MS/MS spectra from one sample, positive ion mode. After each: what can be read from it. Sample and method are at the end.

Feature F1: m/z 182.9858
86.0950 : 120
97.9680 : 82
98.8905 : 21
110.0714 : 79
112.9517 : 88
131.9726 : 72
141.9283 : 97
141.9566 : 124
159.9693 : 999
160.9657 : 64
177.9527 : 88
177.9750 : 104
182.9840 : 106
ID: Likely inorganic or metal-containing ion. Estimated probability 0.80. RT = 0.8 min

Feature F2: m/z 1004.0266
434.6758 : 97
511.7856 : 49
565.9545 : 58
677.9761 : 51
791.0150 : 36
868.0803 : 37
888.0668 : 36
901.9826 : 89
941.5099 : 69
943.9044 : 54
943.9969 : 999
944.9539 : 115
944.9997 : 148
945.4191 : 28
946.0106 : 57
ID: Neutral losses: C3H9N to 944.9539, C2H4O2 to 943.9969. RT = 0.8 min

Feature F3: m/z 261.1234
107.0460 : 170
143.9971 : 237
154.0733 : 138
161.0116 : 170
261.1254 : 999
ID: Ion formula probably C14H17N2O3+. This scan alone may not settle the call. Estimated probability 0.81. RT = 0.9 min

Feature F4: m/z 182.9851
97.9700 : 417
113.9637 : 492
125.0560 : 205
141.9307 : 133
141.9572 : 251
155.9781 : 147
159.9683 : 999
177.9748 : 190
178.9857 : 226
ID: Likely inorganic or metal-containing ion. Estimated probability 0.80. RT = 1.4 min

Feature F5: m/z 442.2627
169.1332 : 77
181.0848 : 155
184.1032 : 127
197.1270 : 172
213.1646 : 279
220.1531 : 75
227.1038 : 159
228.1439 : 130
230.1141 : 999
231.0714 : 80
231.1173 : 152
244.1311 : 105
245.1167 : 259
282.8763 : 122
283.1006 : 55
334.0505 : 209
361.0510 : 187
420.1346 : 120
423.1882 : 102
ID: C20H36N5O6+; most likely C20H35N5O6 as [M+H]+. No structure assigned. This scan alone may not settle the call. Estimated probability 0.80. RT = 1.7 min

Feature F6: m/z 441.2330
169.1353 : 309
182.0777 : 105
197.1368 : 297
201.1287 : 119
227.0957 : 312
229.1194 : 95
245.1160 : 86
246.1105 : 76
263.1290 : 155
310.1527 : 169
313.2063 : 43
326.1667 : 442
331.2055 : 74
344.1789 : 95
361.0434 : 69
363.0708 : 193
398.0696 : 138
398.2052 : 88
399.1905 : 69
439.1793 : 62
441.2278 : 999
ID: C20H33N4O7+; most likely C20H32N4O7 as [M+H]+. No structure assigned. This scan alone may not settle the call. Estimated probability 0.93. RT = 1.8 min

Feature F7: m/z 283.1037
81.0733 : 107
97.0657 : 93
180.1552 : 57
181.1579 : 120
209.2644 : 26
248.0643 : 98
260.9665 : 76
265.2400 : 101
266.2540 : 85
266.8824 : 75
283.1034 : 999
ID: Neutral losses: H2O + NH3 to 248.0643. The ion is C14H16N2NaO3+. This ion alone may not settle the call. RT = 1.9 min

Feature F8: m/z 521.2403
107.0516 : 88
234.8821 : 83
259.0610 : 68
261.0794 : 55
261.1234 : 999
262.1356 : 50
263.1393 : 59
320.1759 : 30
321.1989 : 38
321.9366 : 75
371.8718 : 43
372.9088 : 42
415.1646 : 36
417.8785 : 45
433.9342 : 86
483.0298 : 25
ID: The ion is C28H33N4O6+. This scan alone may not settle the call. Estimated probability 0.96. RT = 2.0 min

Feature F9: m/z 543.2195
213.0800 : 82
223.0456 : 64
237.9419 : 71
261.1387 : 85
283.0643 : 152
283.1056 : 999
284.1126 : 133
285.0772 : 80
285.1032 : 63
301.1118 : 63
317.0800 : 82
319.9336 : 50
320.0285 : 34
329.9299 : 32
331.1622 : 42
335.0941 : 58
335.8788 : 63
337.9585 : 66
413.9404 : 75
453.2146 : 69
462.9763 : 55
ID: The ion is C28H32N4NaO6+. This scan alone may not settle the call. Estimated probability 0.96. RT = 2.0 min

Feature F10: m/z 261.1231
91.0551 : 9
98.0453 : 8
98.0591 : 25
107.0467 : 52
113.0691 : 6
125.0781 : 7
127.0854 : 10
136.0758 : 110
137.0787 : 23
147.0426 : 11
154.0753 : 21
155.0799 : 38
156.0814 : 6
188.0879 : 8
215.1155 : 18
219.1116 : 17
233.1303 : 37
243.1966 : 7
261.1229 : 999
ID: Neutral losses: C2H2O to 219.1116, CH2O2 to 215.1155. [M+H]+ of C14H16N2O3; probably cyclo(tyrosyl-prolyl), O=C1NC(Cc2ccc(O)cc2)C(=O)N2CCCC12 or a near isomer. Class: Carboxylic acids and derivatives. Estimated probability 0.83. RT = 2.0 min.
Possible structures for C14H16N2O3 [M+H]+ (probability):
- cyclo(tyrosyl-prolyl), O=C1NC(Cc2ccc(O)cc2)C(=O)N2CCCC12, p=83%
- not listed, p=17%

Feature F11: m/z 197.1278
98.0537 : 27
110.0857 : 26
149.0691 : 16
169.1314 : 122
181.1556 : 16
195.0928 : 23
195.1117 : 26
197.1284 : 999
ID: Neutral losses: CO to 169.1314. Ion formula probably C10H17N2O2+. Estimated probability 0.68. RT = 2.0 min

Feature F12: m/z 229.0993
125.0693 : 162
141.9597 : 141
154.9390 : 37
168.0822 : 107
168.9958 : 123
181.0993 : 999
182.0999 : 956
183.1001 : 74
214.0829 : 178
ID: Tentative formulas, best first: C10H17N2O2S+ 0.52. Assuming C10H17N2O2S+: main product ions: 168.0822 C9H14NS+, 125.0693 C6H9N2O+. RT = 2.1 min

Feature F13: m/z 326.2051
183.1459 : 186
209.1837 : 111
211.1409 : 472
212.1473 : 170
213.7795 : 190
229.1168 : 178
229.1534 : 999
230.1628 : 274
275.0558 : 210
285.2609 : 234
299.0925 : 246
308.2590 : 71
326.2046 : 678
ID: C16H28N3O4+; most likely C16H27N3O4 as [M+H]+. No structure assigned. This scan alone may not settle the call. Estimated probability 0.72. RT = 2.1 min.
Possible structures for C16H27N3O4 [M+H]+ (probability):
- Pro-Leu-Pro, CC(C)CC(NC(=O)C1CCCN1)C(=O)N1CCCC1C(=O)O, p=19%
- Pro-Ile-Pro, CCC(C)C(NC(=O)C1CCCN1)C(=O)N1CCCC1C(=O)O, p=12%
- CC(C)C(NC(=O)C1CCN(C(=O)C2CCCN2)CC1)C(=O)O, p=3%
- not listed, p=66%

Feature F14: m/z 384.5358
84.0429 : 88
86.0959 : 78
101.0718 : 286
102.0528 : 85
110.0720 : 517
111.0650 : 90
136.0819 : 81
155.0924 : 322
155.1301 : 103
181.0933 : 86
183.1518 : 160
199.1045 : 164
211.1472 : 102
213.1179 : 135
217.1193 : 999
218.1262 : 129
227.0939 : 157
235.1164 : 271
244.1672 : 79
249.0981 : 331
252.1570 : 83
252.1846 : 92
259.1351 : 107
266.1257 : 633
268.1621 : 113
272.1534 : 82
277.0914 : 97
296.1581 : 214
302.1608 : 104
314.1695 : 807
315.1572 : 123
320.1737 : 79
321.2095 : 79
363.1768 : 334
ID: Small ions: 102.0528 C4H8NO2+, 101.0718 C4H9N2O+, 86.0959 C5H12N+. RT = 2.2 min

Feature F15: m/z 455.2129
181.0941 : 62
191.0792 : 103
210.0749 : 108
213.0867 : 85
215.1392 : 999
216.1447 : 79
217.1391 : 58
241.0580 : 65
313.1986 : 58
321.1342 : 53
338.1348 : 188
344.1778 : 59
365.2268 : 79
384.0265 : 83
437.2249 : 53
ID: The ion is C20H31N4O8+. This scan alone may not settle the call. Estimated probability 0.94. RT = 2.2 min.
Possible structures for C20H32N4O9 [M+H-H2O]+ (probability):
- CC(C)C(NC(=O)C1CCCN1C(=O)C(CCC(=O)O)NC(=O)C(N)CCC(=O)O)C(=O)O (in silico), p=17%
- not listed, p=83%

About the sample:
Organism or sample type: Staphylococcus aureus
Instrument: maXis
Clinical group: atopic dermatitis
Extract: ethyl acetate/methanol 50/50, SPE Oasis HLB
Material: bacterial isolate extract
Study: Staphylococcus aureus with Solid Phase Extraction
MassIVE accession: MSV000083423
